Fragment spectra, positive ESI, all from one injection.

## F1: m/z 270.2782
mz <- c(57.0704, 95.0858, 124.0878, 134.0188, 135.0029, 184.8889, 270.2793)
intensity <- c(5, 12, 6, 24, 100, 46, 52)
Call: Tentative composition C17H36NO+. This scan alone may not settle the call. Much of the strong signal is not assigned to this ion. Retention 8.8 min.

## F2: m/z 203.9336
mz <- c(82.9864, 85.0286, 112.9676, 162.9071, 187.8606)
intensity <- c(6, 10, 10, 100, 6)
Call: Reads as inorganic or metal-containing ion. Confidence 0.80. Retention 8.8 min.

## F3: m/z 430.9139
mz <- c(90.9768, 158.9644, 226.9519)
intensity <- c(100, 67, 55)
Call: Reads as salt cluster ion (C6H6O12Na7+). Confidence 0.84. Retention 8.7 min.
